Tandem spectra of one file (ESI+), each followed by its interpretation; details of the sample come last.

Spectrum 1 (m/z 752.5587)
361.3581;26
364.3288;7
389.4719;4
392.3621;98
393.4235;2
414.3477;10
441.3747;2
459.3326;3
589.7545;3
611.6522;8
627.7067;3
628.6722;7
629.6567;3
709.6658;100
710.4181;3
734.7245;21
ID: Ion formula probably C43H79NO7P+. Confidence 0.51. RT 61.6 min.

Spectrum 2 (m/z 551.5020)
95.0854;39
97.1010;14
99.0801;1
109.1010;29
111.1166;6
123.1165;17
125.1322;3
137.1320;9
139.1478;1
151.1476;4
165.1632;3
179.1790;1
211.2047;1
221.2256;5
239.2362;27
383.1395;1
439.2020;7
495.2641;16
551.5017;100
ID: Ion formula C35H67O4+; adduct and structure open. Likely class: Glycerolipids. Confidence 1.00. RT 61.7 min.
Peak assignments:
- 95.0854 C7H11+
- 97.1010 C7H13+
- 109.1010 C8H13+
- 111.1166 C8H15+
- 123.1165 C9H15+
- 125.1322 C9H17+
- 137.1320 C10H17+
- 151.1476 C11H19+
- 165.1632 C12H21+
- 221.2256 C16H29+
- 239.2362 C16H31O+
- 551.5017 C35H67O4+ precursor

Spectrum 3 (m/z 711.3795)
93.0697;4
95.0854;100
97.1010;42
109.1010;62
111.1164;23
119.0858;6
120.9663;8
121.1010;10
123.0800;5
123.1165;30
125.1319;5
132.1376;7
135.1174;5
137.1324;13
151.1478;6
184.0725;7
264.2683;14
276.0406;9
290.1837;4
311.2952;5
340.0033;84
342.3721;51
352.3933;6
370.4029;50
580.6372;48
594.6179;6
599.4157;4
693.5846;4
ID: By mass alone: 151.1478 C11H19+, 137.1324 C10H17+, 135.1174 C10H15+, 132.1376 C7H18NO+, 125.1319 C9H17+, 123.1165 C9H15+, 121.1010 C9H13+, 119.0858 C9H11+, 111.1164 C8H15+, 109.1010 C8H13+, 97.1010 C7H13+, 95.0854 C7H11+. No formula scored well. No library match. RT 61.7 min.

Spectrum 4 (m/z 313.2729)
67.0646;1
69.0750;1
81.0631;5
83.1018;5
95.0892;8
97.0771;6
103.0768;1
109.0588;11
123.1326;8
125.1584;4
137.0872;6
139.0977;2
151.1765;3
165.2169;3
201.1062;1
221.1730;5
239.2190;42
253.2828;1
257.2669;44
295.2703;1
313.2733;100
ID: Ion formula C19H37O3+; adduct and structure open. This scan alone may not settle the call. RT 61.7 min.

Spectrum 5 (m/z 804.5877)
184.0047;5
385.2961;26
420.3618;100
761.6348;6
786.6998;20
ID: Ion formula C47H83NO7P+; adduct and structure open. Likely class: Glycerophospholipids. This scan alone may not settle the call. Confidence 0.96. RT 61.8 min.

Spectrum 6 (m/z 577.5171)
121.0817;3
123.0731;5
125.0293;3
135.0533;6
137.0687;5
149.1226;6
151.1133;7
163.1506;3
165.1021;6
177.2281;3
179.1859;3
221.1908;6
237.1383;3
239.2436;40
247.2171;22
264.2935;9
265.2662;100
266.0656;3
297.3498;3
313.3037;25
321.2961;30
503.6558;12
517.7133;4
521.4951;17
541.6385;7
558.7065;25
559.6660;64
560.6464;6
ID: Ion formula C37H69O4+; adduct and structure open. This scan alone may not settle the call. RT 61.9 min.

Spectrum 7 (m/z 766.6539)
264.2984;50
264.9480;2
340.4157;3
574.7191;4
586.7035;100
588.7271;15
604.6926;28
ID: Ion formula C46H88NO7+; adduct and structure open. This scan alone may not settle the call. Some main peaks are unassigned, so the spectrum may be mixed. RT 61.9 min.

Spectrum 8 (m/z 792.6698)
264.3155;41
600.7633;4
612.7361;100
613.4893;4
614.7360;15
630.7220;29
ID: Ion formula C48H90NO7+; adduct and structure open. This scan alone may not settle the call. Some main peaks are unassigned, so the spectrum may be mixed. RT 61.9 min.

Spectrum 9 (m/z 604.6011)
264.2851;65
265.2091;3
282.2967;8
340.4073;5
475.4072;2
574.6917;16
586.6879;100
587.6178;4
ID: Ion formula C40H78NO2+; adduct and structure open. This scan alone may not settle the call. Some main peaks are unassigned, so the spectrum may be mixed. RT 62.0 min.

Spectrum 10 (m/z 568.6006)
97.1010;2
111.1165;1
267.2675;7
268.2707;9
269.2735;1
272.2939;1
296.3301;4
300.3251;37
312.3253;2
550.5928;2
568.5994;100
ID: Ion formula probably C37H78NO2+. This scan alone may not settle the call. Confidence 0.86. RT 62.0 min.
Peak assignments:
- 97.1010 C7H13+
- 267.2675 C18H35O+
- 296.3301 C20H42N+
- 300.3251 C19H42NO+
- 312.3253 C20H42NO+
- 550.5928 C37H76NO+ (loss of H2O)
- 568.5994 C37H78NO2+ precursor

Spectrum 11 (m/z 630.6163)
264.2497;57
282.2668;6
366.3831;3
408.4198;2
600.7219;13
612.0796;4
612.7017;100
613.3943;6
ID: Ion formula C42H80NO2+; adduct and structure open. This scan alone may not settle the call. Some main peaks are unassigned, so the spectrum may be mixed. RT 62.0 min.

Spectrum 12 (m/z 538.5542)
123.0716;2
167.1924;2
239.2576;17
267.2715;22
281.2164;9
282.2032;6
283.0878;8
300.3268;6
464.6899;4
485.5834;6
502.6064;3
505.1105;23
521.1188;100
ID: Ion formula probably C35H72NO2+. This scan alone may not settle the call. Some main peaks are unassigned, so the spectrum may be mixed. RT 62.1 min.

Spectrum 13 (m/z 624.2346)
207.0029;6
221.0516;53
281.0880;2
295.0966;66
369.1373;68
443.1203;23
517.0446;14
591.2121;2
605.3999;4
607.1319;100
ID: Likely siloxane background ion. This scan alone may not settle the call. Confidence 0.93. RT 62.1 min.

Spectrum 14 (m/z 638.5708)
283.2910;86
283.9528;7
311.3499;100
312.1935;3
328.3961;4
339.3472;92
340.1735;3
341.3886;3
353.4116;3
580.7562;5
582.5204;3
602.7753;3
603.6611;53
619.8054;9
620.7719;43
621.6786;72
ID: Ion formula probably C39H76NO5+. This scan alone may not settle the call. Some main peaks are unassigned, so the spectrum may be mixed. RT 62.2 min.

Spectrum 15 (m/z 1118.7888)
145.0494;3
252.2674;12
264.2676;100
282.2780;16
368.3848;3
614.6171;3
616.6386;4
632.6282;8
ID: Tentatively CCCCCCCCCCCCCC=CC(O)C(COC1OC(CO)C(OC2OC(CO)C(OC3OC(CO)C(O)C(O)C3O)C(O)C2O)C(O)C1O)NC(=O)CCCCCCCCCCCCCCCCCCCCCCC or a related isomer (C60H113NO18, [M+H-H2O]+). Likely class: Sphingolipids. Confidence 0.53. RT 62.2 min.
Peak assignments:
- 252.2674 C17H34N+
- 264.2676 C18H34N+
- 282.2780 C18H36NO+
- 616.6386 C42H82NO+
- 632.6282 C42H82NO2+
Ranked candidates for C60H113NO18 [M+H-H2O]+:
- 13% CCCCCCCCCCCCCC=CC(O)C(COC1OC(CO)C(OC2OC(CO)C(OC3OC(CO)C(O)C(O)C3O)C(O)C2O)C(O)C1O)NC(=O)CCCCCCCCCCCCCCCCCCCCCCC
- 7% CCCCCCCCCCCCCC=CC(O)C(COC1OC(CO)C(O)C(OC2OC(CO)C(O)C(O)C2O)C1OC1OC(CO)C(O)C(O)C1O)NC(=O)CCCCCCCCCCCCCCCCCCCCCCC
- 6% CCCCCCCCCCCCCC=CC(O)C(COC1OC(COC2OC(CO)C(OC3OC(CO)C(O)C(O)C3O)C(O)C2O)C(O)C(O)C1O)NC(=O)CCCCCCCCCCCCCCCCCCCCCCC
- 6% iGb3Cer d18:1/24:0, CCCCCCCCCCCCCC=CC(O)C(COC1OC(CO)C(OC2OC(CO)C(O)C(OC3OC(CO)C(O)C(O)C3O)C2O)C(O)C1O)NC(=O)CCCCCCCCCCCCCCCCCCCCCCC
- 68% not listed

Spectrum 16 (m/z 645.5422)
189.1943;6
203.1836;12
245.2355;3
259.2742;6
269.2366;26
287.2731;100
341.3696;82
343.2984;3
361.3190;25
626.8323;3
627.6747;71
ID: Ion formula C41H73O5+; adduct and structure open. This scan alone may not settle the call. Some main peaks are unassigned, so the spectrum may be mixed. RT 62.3 min.

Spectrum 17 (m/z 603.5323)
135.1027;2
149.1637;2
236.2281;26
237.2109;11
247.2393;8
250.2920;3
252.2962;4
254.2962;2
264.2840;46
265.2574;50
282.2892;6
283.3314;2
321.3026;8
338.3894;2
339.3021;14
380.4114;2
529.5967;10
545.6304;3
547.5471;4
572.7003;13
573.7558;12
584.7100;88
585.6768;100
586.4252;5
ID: Ion formula C39H71O4+; adduct and structure open. This scan alone may not settle the call. Some main peaks are unassigned, so the spectrum may be mixed. RT 62.3 min.

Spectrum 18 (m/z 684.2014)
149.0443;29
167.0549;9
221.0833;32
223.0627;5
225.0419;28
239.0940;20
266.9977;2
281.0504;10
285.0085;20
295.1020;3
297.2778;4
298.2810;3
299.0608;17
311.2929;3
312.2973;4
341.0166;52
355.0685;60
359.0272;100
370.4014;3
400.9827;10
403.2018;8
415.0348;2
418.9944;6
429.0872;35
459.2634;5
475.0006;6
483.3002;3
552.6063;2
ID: Likely siloxane background ion. Confidence 0.95. RT 62.5 min.

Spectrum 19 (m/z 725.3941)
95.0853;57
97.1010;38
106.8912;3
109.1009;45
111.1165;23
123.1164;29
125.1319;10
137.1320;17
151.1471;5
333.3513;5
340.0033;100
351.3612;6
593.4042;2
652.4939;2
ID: By mass alone: 137.1320 C10H17+, 125.1319 C9H17+, 123.1164 C9H15+, 111.1165 C8H15+, 109.1009 C8H13+, 97.1010 C7H13+, 95.0853 C7H11+. No formula scored well. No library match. RT 62.6 min.

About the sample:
Organism or sample type: Homo sapiens
Acquired on: LTQ Orbitrap Velos
Material: primary lung fibroblasts
Time: 0 h
Method: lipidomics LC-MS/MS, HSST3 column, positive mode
Treatment: mock infection (control)
Study: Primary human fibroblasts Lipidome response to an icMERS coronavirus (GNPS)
